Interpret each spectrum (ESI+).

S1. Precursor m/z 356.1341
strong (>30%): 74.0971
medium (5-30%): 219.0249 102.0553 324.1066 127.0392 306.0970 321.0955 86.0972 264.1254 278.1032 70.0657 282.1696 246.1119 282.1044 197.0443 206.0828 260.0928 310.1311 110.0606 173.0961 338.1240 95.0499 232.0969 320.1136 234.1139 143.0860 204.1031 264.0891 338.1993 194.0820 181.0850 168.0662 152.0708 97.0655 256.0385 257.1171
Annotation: Tentative composition C16H22NO8+. Estimated probability 0.80. tR 2.7 min.
Peak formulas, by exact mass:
m/z 338.1240 C16H20NO7+ loss of H2O
m/z 320.1136 C16H18NO6+ loss of 2 H2O
m/z 306.0970 C15H16NO6+ loss of CH6O2
m/z 278.1032 C14H16NO5+ loss of C2H6O3
m/z 260.0928 C14H14NO4+ loss of C2H8O4
m/z 234.1139 C13H16NO3+
m/z 232.0969 C13H14NO3+
m/z 204.1031 C12H14NO2+
m/z 197.0443 C9H9O5+
m/z 194.0820 C10H12NO3+
m/z 173.0961 C12H13O+
m/z 168.0662 C8H10NO3+
m/z 152.0708 C8H10NO2+
m/z 143.0860 C11H11+
m/z 127.0392 C6H7O3+
m/z 110.0606 C6H8NO+
m/z 102.0553 C4H8NO2+
m/z 97.0655 C6H9O+
m/z 95.0499 C6H7O+
m/z 86.0972 C5H12N+
m/z 74.0971 C4H12N+
m/z 70.0657 C4H8N+

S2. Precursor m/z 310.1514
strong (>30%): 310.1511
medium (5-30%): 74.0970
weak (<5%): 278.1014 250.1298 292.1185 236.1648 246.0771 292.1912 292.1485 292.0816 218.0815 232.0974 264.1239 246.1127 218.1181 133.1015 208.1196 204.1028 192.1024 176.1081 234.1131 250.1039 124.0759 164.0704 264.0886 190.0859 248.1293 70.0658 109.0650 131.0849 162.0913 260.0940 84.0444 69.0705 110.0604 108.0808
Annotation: Precursor loses C2H4O2 to 250.1298. By mass alone: 162.0913 C10H12NO+, 133.1015 C10H13+, 124.0759 C7H10NO+, 110.0604 C6H8NO+, 109.0650 C7H9O+, 108.0808 C7H10N+, 84.0444 C4H6NO+, 74.0970 C4H12N+, 69.0705 C5H9+. No confident formula. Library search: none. tR 2.7 min.

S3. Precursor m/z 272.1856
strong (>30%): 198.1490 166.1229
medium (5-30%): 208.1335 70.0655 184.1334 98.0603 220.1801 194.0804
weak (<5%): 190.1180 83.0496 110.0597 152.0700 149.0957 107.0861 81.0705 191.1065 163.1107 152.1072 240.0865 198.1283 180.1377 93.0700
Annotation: Formula candidates: C14H26NO4+ (66% of fragment height). If right, neutral C14H25NO4, [M+H]+. Under C14H26NO4+: main product ions: 208.1335 C12H18NO2+, 198.1490 C11H20NO2+, 184.1334 C10H18NO2+, 166.1229 C10H16NO+, 110.0597 C6H8NO+, 98.0603 C5H8NO+, 83.0496 C5H7O+, 70.0655 C4H8N+. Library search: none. tR 2.7 min.

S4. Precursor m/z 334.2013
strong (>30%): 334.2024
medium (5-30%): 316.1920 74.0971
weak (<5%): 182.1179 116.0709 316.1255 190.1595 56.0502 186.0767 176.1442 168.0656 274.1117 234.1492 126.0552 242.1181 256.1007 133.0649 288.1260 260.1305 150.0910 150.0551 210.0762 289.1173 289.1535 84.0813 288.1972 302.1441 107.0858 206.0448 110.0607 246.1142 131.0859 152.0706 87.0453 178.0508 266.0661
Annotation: Ion C19H28NO4+, likely [M+H]+ of C19H27NO4; structure open. Estimated probability 0.83. tR 2.7 min.
Peak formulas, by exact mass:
m/z 334.2024 precursor
m/z 316.1920 C19H26NO3+ loss of H2O
m/z 288.1972 C18H26NO2+ loss of CH2O2
m/z 234.1492 C14H20NO2+
m/z 210.0762 C10H12NO4+
m/z 206.0448 C10H8NO4+
m/z 190.1595 C13H20N+
m/z 186.0767 C8H12NO4+
m/z 182.1179 C10H16NO2+
m/z 178.0508 C9H8NO3+
m/z 176.1442 C12H18N+
m/z 168.0656 C8H10NO3+
m/z 152.0706 C8H10NO2+
m/z 150.0910 C9H12NO+
m/z 150.0551 C8H8NO2+
m/z 133.0649 C9H9O+
m/z 131.0859 C10H11+
m/z 126.0552 C6H8NO2+
m/z 116.0709 C5H10NO2+
m/z 110.0607 C6H8NO+
m/z 107.0858 C8H11+
m/z 84.0813 C5H10N+
m/z 74.0971 C4H12N+
m/z 56.0502 C3H6N+

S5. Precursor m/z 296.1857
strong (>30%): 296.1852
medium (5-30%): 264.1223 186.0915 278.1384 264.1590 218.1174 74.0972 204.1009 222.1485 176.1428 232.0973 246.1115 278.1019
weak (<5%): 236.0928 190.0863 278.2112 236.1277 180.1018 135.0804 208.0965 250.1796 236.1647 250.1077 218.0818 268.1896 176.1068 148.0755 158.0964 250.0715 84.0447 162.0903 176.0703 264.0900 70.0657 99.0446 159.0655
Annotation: Tentative composition C16H26NO4+. tR 2.7 min.

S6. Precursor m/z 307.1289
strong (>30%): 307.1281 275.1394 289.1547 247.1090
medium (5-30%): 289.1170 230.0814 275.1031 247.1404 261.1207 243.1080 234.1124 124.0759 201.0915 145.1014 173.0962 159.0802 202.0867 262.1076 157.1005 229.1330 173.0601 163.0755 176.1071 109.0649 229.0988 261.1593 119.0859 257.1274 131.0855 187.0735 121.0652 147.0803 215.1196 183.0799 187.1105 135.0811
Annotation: Ion C15H19N2O5+, likely [M+H]+ of C15H18N2O5; structure open. A better scan would help confirm this. Estimated probability 0.77. tR 2.7 min.
Peak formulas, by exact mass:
m/z 307.1281 precursor
m/z 275.1031 C14H15N2O4+ loss of CH4O
m/z 262.1076 C14H16NO4+ loss of CH3NO
m/z 247.1090 C13H15N2O3+ loss of C2H4O2
m/z 234.1124 C13H16NO3+ loss of C2H3NO2
m/z 230.0814 C13H12NO3+ loss of C2H7NO2
m/z 229.1330 C14H17N2O+ loss of CH2O4
m/z 202.0867 C12H12NO2+
m/z 201.0915 C13H13O2+
m/z 183.0799 C13H11O+
m/z 176.1071 C11H14NO+
m/z 173.0962 C12H13O+
m/z 173.0601 C11H9O2+
m/z 163.0755 C10H11O2+
m/z 159.0802 C11H11O+
m/z 157.1005 C12H13+
m/z 147.0803 C10H11O+
m/z 145.1014 C11H13+
m/z 135.0811 C9H11O+
m/z 131.0855 C10H11+
m/z 124.0759 C7H10NO+
m/z 121.0652 C8H9O+
m/z 119.0859 C9H11+
m/z 109.0649 C7H9O+
Candidates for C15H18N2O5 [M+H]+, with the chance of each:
CC(CC(=O)O)NC(Cc1c[nH]c2ccc(O)cc12)C(=O)O (in silico) (0.05)
O=C(O)CCC(NCCc1c[nH]c2ccc(O)cc12)C(=O)O (in silico) (0.04)
CCC(NC(Cc1c[nH]c2ccc(O)cc12)C(=O)O)C(=O)O (0.04)
CC(O)C(NC(Cc1c[nH]c2ccccc12)C(=O)O)C(=O)O (0.03)
not listed (0.84)

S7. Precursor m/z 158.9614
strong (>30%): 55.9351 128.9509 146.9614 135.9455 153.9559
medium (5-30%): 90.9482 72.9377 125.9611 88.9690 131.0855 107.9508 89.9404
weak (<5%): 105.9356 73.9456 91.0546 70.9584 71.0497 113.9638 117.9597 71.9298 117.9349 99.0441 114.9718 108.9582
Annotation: Reads as inorganic or metal-containing ion. Estimated probability 0.80. tR 2.7 min.

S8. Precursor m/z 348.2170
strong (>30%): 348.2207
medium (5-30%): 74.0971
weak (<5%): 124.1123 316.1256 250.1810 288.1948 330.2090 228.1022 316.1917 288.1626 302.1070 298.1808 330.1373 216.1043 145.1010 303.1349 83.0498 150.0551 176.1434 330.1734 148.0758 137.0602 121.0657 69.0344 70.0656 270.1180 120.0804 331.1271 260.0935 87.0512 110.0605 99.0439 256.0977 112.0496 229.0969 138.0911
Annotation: Precursor loses CH4O to 316.1917. By mass alone: 137.0602 C8H9O2+, 124.1123 C8H14N+, 110.0605 C6H8NO+, 99.0439 C5H7O2+, 70.0656 C4H8N+. Possible markers: 70.0656 (proline immonium). No confident formula. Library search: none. tR 2.7 min.

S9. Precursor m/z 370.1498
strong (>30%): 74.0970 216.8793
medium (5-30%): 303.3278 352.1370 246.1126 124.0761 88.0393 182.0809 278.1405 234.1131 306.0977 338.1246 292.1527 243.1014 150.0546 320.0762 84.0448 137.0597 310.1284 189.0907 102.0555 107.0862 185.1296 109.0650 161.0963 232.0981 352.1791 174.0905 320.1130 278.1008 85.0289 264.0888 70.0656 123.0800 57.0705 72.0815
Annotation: Tentative composition C17H24NO8+. Estimated probability 0.54. tR 2.8 min.
Peak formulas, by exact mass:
m/z 338.1246 C16H20NO7+ loss of CH4O
m/z 320.1130 C16H18NO6+ loss of CH6O2
m/z 310.1284 C15H20NO6+ loss of C2H4O2
m/z 306.0977 C15H16NO6+ loss of C2H8O2
m/z 246.1126 C14H16NO3+
m/z 243.1014 C15H15O3+
m/z 234.1131 C13H16NO3+
m/z 232.0981 C13H14NO3+
m/z 189.0907 C12H13O2+
m/z 182.0809 C9H12NO3+
m/z 161.0963 C11H13O+
m/z 150.0546 C8H8NO2+
m/z 137.0597 C8H9O2+
m/z 124.0761 C7H10NO+
m/z 123.0800 C8H11O+
m/z 109.0650 C7H9O+
m/z 107.0862 C8H11+
m/z 102.0555 C4H8NO2+
m/z 88.0393 C3H6NO2+
m/z 85.0289 C4H5O2+
m/z 84.0448 C4H6NO+
m/z 74.0970 C4H12N+
m/z 72.0815 C4H10N+
m/z 70.0656 C4H8N+
m/z 57.0705 C4H9+

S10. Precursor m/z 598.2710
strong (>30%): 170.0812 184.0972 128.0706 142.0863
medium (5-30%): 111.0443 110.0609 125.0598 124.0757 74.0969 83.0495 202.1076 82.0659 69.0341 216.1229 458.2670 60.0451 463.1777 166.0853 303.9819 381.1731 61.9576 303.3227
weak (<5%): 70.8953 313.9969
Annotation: Tentative composition C25H44NO15+. Class: Organooxygen compounds. Estimated probability 0.80. tR 2.8 min.
Peak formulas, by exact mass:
m/z 216.1229 C10H18NO4+
m/z 202.1076 C9H16NO4+
m/z 184.0972 C9H14NO3+
m/z 170.0812 C8H12NO3+
m/z 142.0863 C7H12NO2+
m/z 128.0706 C6H10NO2+
m/z 125.0598 C7H9O2+
m/z 124.0757 C7H10NO+
m/z 111.0443 C6H7O2+
m/z 110.0609 C6H8NO+
m/z 83.0495 C5H7O+
m/z 82.0659 C5H8N+
m/z 74.0969 C4H12N+
m/z 69.0341 C4H5O+
m/z 60.0451 C2H6NO+

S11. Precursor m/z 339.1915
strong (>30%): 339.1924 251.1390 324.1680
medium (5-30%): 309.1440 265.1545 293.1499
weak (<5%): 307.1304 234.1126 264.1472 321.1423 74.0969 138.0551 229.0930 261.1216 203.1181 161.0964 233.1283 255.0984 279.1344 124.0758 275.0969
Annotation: Tentative composition C17H27N2O5+. Estimated probability 0.79. tR 2.8 min.
Peak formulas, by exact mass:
m/z 339.1924 precursor
m/z 324.1680 C16H24N2O5+•
m/z 293.1499 C15H21N2O4+ loss of C2H6O
m/z 265.1545 C14H21N2O3+ loss of C3H6O2
m/z 251.1390 C13H19N2O3+ loss of C4H8O2
m/z 234.1126 C13H16NO3+
m/z 203.1181 C12H15N2O+
m/z 138.0551 C7H8NO2+
m/z 74.0969 C4H12N+

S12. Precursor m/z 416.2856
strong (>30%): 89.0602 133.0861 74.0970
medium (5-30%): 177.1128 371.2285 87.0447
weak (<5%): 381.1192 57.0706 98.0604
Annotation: Tentative composition C18H42NO9+. Estimated probability 0.57. tR 2.8 min.
Peak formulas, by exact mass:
m/z 371.2285 C16H35O9+ loss of C2H7N
m/z 177.1128 C8H17O4+
m/z 133.0861 C6H13O3+
m/z 89.0602 C4H9O2+
m/z 87.0447 C4H7O2+

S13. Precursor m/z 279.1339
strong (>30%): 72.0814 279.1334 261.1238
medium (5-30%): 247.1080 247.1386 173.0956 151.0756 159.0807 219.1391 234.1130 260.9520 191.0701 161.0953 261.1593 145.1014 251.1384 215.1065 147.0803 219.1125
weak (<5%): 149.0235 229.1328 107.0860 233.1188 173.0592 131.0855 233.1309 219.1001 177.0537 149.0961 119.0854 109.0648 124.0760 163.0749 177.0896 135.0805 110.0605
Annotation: Tentative composition C14H19N2O4+. A better scan would help confirm this. Estimated probability 0.81. tR 2.8 min.
Peak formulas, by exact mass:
m/z 279.1334 precursor
m/z 261.1238 C14H17N2O3+ loss of H2O
m/z 247.1080 C13H15N2O3+ loss of CH4O
m/z 234.1130 C13H16NO3+ loss of CH3NO
m/z 219.1125 C12H15N2O2+ loss of C2H4O2
m/z 191.0701 C11H11O3+ loss of C3H8N2O
m/z 173.0956 C12H13O+
m/z 173.0592 C11H9O2+
m/z 159.0807 C11H11O+
m/z 151.0756 C9H11O2+
m/z 149.0961 C10H13O+
m/z 149.0235 C8H5O3+
m/z 147.0803 C10H11O+
m/z 145.1014 C11H13+
m/z 131.0855 C10H11+
m/z 124.0760 C7H10NO+
m/z 119.0854 C9H11+
m/z 109.0648 C7H9O+
m/z 107.0860 C8H11+
m/z 72.0814 C4H10N+

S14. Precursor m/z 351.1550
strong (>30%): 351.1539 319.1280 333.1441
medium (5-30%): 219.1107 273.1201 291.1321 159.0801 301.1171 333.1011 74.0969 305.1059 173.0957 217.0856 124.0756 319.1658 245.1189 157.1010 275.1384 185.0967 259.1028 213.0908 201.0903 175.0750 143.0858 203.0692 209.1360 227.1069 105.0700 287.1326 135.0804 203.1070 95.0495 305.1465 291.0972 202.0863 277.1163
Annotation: Tentative composition C17H23N2O6+. tR 2.8 min.

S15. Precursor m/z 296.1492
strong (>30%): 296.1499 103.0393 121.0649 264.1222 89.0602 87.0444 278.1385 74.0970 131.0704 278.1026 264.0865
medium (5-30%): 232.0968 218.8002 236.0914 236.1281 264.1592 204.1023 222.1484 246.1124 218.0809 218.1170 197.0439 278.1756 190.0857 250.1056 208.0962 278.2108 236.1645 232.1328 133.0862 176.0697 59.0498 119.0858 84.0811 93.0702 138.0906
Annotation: Ion C15H22NO5+, likely [M+H]+ of C15H21NO5; structure open. A better scan would help confirm this. Estimated probability 0.85. tR 2.8 min.
Peak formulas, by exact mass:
m/z 296.1499 precursor
m/z 278.1385 C15H20NO4+ loss of H2O
m/z 246.1124 C14H16NO3+ loss of CH6O2
m/z 236.1281 C13H18NO3+ loss of C2H4O2
m/z 236.0914 C12H14NO4+ loss of C3H8O
m/z 232.1328 C14H18NO2+ loss of CH2O2 + H2O
m/z 232.0968 C13H14NO3+ loss of C2H8O2
m/z 222.1484 C13H20NO2+ loss of C2H2O3
m/z 218.1170 C13H16NO2+ loss of C2H6O3
m/z 218.0809 C12H12NO3+ loss of C3H10O2
m/z 208.0962 C11H14NO3+ loss of C4H8O2
m/z 204.1023 C12H14NO2+ loss of C3H8O3
m/z 197.0439 C9H9O5+ loss of C6H13N
m/z 190.0857 C11H12NO2+
m/z 138.0906 C8H12NO+
m/z 133.0862 C6H13O3+
m/z 131.0704 C6H11O3+
m/z 121.0649 C8H9O+
m/z 119.0858 C9H11+
m/z 103.0393 C4H7O3+
m/z 93.0702 C7H9+
m/z 89.0602 C4H9O2+
m/z 87.0444 C4H7O2+
m/z 84.0811 C5H10N+
m/z 74.0970 C4H12N+
m/z 59.0498 C3H7O+

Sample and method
Source given for the study: environmental samples
Mass spectrometer: Q Exactive HF
Preparation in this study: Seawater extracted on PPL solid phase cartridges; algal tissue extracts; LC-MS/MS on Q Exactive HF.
Water position: Mid_water
Setting: kelp forest site 1
Material: seawater dissolved organic matter
Extract: PPL solid phase extraction
Title: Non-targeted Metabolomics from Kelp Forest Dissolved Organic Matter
